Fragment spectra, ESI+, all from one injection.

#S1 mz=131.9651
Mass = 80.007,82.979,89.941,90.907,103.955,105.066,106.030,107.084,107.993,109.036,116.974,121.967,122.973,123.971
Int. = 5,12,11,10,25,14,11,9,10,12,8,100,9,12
Likely inorganic or metal-containing ion. Estimated probability 0.65. RT = 404 s

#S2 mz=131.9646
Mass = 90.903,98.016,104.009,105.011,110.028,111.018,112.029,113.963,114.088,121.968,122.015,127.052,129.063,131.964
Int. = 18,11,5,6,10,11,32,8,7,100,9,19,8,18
Likely inorganic or metal-containing ion. Estimated probability 0.80. RT = 406 s

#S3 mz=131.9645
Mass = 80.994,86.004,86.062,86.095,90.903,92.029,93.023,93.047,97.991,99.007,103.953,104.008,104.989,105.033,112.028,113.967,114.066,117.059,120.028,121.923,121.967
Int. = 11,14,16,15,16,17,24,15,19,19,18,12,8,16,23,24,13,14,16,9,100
Likely inorganic or metal-containing ion. A better scan would help confirm this. Estimated probability 0.78. RT = 407 s

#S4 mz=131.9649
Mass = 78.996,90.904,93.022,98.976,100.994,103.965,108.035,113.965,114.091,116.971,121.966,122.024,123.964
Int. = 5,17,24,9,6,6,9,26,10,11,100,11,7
Likely inorganic or metal-containing ion. Estimated probability 0.80. RT = 409 s

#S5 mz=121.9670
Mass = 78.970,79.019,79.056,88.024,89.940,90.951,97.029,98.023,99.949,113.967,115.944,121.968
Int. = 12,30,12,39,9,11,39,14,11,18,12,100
Likely inorganic or metal-containing ion. A better scan would help confirm this. Estimated probability 0.78. RT = 410 s

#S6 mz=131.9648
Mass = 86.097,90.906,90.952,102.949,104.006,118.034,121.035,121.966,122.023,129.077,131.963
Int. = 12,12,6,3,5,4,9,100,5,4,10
Likely inorganic or metal-containing ion. A better scan would help confirm this. Estimated probability 0.78. RT = 410 s

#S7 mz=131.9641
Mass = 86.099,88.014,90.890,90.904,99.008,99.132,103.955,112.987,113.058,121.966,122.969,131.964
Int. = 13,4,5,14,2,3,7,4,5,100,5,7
Likely inorganic or metal-containing ion. Estimated probability 0.80. RT = 411 s

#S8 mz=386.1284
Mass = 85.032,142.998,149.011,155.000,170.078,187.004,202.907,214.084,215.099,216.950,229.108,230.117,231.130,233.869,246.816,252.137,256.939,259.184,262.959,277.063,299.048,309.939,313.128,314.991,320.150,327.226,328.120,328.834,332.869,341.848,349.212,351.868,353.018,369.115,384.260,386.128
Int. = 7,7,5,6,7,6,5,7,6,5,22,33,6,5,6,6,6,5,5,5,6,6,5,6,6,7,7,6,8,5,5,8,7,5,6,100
Tentative composition C18H20N5O3S+. RT = 413 s

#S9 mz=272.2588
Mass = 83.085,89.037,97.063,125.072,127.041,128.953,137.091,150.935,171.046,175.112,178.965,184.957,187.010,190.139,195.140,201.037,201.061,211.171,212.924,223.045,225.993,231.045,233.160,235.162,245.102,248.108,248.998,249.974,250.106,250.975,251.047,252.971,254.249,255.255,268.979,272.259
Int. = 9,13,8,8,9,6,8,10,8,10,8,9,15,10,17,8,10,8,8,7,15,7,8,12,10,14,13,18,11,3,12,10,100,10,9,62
Tentative composition C16H34NO2+. RT = 415 s

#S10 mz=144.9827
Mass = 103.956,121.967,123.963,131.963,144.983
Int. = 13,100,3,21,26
Tentative composition C5H2N2NaS+. This spectrum alone may not be enough to confirm it. Much of the strong signal is not assigned to this ion. RT = 416 s

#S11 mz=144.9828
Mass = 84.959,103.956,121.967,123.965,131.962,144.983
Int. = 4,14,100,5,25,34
Tentative composition C5H2N2NaS+. This spectrum alone may not be enough to confirm it. Much of the strong signal is not assigned to this ion. RT = 417 s

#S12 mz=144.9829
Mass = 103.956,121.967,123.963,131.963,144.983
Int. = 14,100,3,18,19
Tentative composition C5H2N2NaS+. This spectrum alone may not be enough to confirm it. Much of the strong signal is not assigned to this ion. RT = 418 s

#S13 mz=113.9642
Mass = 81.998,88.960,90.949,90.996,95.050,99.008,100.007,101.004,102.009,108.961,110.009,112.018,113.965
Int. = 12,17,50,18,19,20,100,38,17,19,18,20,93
Likely iron adduct ion: FeC2H4NO+. A better scan would help confirm this. Estimated probability 0.94. RT = 422 s

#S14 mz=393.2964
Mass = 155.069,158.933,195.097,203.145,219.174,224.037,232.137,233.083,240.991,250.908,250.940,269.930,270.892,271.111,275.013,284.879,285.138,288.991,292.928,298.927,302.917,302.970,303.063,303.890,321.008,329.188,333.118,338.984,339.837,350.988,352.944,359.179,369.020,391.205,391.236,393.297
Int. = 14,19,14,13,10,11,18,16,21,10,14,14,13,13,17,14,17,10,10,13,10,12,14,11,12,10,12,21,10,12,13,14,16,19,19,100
Tentative composition C22H42NaO4+. Another ion of the same compound would help confirm this. Much of the strong signal is not assigned to this ion. RT = 430 s

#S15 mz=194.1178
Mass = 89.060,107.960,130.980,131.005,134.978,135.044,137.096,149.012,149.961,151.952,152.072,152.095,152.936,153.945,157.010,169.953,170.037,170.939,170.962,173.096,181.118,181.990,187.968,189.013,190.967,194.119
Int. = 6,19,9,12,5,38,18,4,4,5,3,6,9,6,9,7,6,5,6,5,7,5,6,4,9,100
The ion is C11H16NO2+. RT = 433 s

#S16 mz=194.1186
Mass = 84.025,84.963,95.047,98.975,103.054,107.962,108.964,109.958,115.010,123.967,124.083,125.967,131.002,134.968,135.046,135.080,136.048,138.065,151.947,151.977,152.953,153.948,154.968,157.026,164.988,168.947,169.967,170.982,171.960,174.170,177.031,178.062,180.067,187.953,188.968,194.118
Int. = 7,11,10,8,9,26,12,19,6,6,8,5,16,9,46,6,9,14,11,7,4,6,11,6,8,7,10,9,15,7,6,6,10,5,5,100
The ion is C11H16NO2+. A better scan would help confirm this. Much of the strong signal is not assigned to this ion. RT = 435 s

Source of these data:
Instrument: maXis 4G
Run type: blank
Study: Nobel twin study blood plasma
Accession: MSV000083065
